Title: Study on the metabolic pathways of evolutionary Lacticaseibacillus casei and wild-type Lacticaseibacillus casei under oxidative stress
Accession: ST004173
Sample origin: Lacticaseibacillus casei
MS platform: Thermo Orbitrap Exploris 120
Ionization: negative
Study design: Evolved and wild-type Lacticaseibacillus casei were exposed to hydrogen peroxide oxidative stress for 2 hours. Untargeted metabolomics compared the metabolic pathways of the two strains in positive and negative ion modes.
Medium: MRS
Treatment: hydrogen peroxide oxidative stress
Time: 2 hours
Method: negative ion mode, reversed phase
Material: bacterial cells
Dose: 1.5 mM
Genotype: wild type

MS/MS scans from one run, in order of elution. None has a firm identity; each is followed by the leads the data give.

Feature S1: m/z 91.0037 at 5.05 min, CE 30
44.9982,1.000 [CHO2- (CH2O2 lost)]
62.9842,0.032
59.9848,0.026
Result: Composition C2H3O4-; not identified further. This scan alone may not settle the call. Confidence 0.95.

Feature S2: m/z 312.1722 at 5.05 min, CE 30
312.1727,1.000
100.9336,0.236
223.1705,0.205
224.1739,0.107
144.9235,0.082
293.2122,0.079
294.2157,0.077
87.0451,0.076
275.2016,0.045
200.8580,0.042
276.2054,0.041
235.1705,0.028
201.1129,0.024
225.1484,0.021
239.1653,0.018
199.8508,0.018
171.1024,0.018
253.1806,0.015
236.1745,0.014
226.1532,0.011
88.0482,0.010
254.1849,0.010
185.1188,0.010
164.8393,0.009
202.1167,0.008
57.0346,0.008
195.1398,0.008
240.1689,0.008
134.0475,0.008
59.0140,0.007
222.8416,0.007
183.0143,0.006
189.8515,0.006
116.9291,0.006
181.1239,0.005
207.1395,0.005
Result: Low-mass fragments fit 87.0451 C4H7O2-. No confident formula. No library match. The spectrum may be mixed.

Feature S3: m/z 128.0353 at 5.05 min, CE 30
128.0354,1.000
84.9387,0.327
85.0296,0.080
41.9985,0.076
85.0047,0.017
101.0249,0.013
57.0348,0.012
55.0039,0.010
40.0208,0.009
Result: Composition C5H6NO3-; not identified further.

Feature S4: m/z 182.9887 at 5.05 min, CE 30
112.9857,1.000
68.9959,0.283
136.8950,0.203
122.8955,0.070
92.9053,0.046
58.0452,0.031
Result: Likely inorganic or metal-containing ion. Confidence 0.80.

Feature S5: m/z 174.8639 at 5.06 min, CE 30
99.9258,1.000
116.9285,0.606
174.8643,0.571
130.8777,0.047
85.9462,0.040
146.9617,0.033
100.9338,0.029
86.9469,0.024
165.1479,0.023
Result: Likely inorganic or metal-containing ion. Confidence 0.80.

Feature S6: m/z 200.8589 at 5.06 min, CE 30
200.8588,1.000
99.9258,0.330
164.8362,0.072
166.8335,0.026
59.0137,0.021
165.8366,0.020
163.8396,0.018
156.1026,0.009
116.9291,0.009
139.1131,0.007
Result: Likely inorganic or metal-containing ion. Confidence 0.80.

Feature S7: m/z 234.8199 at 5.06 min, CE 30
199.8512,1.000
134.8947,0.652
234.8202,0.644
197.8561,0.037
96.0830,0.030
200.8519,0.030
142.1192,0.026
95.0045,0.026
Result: Likely inorganic or metal-containing ion. Confidence 0.80.

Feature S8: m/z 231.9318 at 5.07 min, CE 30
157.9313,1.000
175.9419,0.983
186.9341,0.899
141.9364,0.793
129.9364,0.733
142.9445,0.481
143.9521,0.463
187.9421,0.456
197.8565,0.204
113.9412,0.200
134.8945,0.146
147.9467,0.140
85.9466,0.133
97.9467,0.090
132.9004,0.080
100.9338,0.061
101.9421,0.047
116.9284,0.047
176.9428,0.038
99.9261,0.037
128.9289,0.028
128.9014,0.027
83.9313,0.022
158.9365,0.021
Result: Likely inorganic or metal-containing ion. Confidence 0.80.

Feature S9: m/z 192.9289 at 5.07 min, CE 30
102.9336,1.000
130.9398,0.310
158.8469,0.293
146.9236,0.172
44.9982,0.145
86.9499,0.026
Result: Likely inorganic or metal-containing ion. Confidence 0.80.

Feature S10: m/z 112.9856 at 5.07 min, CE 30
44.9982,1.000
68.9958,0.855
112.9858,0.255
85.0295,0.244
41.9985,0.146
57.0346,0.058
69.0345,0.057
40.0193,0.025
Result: Composition C2F3O2-; not identified further.

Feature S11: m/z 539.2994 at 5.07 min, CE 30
255.2331,1.000 [C16H31O2-]
241.2173,0.272 [C15H29O2-]
73.0295,0.162 [C3H5O2-]
87.0454,0.056 [C4H7O2-]
152.9969,0.052
539.3004,0.047 [precursor]
338.7610,0.024
227.2014,0.023
256.2359,0.020
Result: Ion C25H48O10P-, likely [M-H]- of C25H49O10P; structure open. Likely class: Glycerophospholipids. Confidence 0.93.

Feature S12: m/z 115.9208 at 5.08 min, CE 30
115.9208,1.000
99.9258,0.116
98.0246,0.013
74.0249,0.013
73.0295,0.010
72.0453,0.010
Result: No confident formula. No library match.

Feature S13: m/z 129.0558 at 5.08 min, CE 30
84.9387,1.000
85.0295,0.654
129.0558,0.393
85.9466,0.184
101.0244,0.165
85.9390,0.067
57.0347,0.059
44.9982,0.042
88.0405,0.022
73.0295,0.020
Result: Composition C6H9O3-; not identified further. The spectrum may be mixed.

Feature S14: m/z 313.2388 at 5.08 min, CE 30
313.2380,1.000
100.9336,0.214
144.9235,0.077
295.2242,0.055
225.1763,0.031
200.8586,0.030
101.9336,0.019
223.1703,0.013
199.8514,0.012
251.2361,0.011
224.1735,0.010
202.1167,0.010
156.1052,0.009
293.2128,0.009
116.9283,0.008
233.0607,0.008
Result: Composition C18H33O4-; not identified further. The spectrum may be mixed.

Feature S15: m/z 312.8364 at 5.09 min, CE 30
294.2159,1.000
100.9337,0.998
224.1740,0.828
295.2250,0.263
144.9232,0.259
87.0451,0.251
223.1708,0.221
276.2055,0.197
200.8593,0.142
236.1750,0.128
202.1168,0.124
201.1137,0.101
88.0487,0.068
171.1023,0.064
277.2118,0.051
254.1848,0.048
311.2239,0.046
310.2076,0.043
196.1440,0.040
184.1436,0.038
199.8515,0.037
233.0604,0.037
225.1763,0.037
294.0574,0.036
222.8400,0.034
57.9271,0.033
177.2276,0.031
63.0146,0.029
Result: Likely inorganic or metal-containing ion. This scan alone may not settle the call. Confidence 0.78. The spectrum may be mixed.
